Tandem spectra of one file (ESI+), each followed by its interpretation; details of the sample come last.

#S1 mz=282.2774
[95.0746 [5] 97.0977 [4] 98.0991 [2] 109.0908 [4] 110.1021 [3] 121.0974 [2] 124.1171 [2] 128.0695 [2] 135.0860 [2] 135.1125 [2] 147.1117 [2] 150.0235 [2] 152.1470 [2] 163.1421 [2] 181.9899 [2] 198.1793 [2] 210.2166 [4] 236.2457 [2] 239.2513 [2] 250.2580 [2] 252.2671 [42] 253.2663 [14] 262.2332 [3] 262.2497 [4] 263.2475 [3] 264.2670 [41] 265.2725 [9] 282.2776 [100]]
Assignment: C18H36NO+; most likely C18H35NO as [M+H]+. No structure assigned. This scan alone may not settle the call. It comes off at 5.5 min.
Annotated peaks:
252.2671 C17H34N+ (CH2O lost)
264.2670 C18H34N+ (H2O lost)
282.2776 C18H36NO+ (precursor)

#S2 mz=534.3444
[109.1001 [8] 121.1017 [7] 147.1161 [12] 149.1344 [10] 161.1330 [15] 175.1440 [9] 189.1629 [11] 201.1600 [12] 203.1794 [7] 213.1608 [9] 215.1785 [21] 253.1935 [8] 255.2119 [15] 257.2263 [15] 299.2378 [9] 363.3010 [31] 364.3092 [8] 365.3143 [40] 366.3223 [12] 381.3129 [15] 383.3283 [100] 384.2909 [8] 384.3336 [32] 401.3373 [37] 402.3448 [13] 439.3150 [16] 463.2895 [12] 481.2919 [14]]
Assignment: Composition C27H52NO7S+; not identified further. This scan alone may not settle the call. It comes off at 5.3 min.

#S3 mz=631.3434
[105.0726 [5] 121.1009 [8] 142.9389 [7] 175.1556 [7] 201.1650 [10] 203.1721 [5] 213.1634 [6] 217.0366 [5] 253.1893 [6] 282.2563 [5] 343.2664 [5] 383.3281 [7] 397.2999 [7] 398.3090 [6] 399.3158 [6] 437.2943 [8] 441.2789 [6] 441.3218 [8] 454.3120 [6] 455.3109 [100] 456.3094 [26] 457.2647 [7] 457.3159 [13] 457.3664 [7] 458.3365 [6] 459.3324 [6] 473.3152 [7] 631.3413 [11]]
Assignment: Best ion formula, uncertain: C33H52NaO10+. This scan alone may not settle the call. It comes off at 5.5 min.
Annotated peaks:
121.1009 C9H13+
201.1650 C15H21+
213.1634 C16H21+
441.3218 C25H45O6+ (C8H7NaO4 lost)
455.3109 C27H44NaO4+ (C6H8O6 lost)
459.3324 C25H47O7+ (C8H5NaO3 lost)
631.3413 C33H52NaO10+ (precursor)

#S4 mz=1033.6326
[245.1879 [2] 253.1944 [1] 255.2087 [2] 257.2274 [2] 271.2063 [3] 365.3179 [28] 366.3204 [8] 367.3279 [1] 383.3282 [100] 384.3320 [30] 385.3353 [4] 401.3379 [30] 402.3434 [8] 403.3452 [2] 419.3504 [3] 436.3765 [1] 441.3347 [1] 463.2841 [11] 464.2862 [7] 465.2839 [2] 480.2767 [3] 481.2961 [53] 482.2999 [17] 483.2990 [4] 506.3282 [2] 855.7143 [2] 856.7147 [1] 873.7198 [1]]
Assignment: Best ion formula, uncertain: C54H97O14S2+. It comes off at 5.4 min.
Annotated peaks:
365.3179 C27H41+
383.3282 C27H43O+
401.3379 C27H45O2+

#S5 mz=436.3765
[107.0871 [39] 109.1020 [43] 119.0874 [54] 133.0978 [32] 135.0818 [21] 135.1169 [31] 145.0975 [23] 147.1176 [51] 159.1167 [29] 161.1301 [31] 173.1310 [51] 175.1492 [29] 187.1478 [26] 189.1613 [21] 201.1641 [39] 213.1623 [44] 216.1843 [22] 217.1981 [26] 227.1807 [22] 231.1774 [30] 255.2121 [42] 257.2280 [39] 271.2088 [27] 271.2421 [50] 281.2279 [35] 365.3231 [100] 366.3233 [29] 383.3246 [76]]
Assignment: Best ion formula, uncertain: C27H50NO3+. Some main peaks are unassigned, so the spectrum may be mixed. It comes off at 5.4 min.

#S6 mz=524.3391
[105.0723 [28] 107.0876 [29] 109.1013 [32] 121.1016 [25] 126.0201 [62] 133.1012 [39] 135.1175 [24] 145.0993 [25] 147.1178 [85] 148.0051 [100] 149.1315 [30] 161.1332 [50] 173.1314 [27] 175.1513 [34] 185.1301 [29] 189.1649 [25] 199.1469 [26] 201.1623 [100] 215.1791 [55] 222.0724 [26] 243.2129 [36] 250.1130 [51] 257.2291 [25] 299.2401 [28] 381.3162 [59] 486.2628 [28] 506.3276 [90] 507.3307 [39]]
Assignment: Composition C29H50NO5S+; not identified further. This scan alone may not settle the call. It comes off at 5.4 min.
Annotated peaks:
105.0723 C5H13S+
109.1013 C8H13+
121.1016 C9H13+
126.0201 C2H8NO3S+
133.1012 C10H13+
135.1175 C10H15+
145.0993 C11H13+
147.1178 C11H15+
148.0051 C4H6NO3S+
149.1315 C11H17+
161.1332 C12H17+
173.1314 C13H17+
175.1513 C10H23S+
199.1469 C15H19+
201.1623 C15H21+
215.1791 C16H23+
243.2129 C15H31S+
257.2291 C16H33S+
299.2401 C18H35OS+
506.3276 C29H48NO4S+ (H2O lost)

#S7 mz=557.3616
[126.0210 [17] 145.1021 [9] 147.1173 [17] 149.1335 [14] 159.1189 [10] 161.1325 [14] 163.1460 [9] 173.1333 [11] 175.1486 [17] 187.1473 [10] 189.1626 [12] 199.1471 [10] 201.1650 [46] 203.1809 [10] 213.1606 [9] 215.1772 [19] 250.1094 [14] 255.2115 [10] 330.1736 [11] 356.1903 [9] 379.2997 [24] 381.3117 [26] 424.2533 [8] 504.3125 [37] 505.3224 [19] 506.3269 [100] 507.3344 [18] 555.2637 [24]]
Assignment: Best ion formula, uncertain: C29H53N2O6S+. This ion alone may not settle the call. It comes off at 5.3 min.
Annotated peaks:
126.0210 C2H8NO3S+
145.1021 C11H13+
147.1173 C11H15+
149.1335 C11H17+
159.1189 C9H19S+
161.1325 C12H17+
173.1333 C13H17+
175.1486 C13H19+
187.1473 C14H19+
189.1626 C14H21+
199.1471 C15H19+
203.1809 C12H27S+
213.1606 C11H21N2O2+
215.1772 C16H23+
250.1094 C10H20NO4S+
330.1736 C16H28NO4S+
356.1903 C18H30NO4S+
504.3125 C29H46NO4S+ (2 H2O + NH3 lost)

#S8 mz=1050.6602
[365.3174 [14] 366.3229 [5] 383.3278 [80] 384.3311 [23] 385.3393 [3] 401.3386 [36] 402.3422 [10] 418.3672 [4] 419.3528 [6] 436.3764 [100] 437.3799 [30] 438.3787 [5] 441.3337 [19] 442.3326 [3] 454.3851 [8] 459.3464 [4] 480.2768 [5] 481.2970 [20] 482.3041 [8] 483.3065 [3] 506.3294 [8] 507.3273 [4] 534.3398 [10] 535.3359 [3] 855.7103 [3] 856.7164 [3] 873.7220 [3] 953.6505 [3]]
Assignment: C54H100NO14S2+; most likely C27H48O7S as [2M+NH4]+. No structure assigned. This ion alone may not settle the call. It comes off at 5.4 min.
Annotated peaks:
365.3174 C27H41+
383.3278 C27H43O+
401.3386 C27H45O2+
436.3764 C27H50NO3+
441.3337 C29H45O3+
454.3851 C27H52NO4+

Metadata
Source given for the study: animalia
Mass spectrometer: maXis
Preparation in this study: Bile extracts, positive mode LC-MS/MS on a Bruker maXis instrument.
Material: bile
Method: positive mode LC-MS/MS, maXis
Title: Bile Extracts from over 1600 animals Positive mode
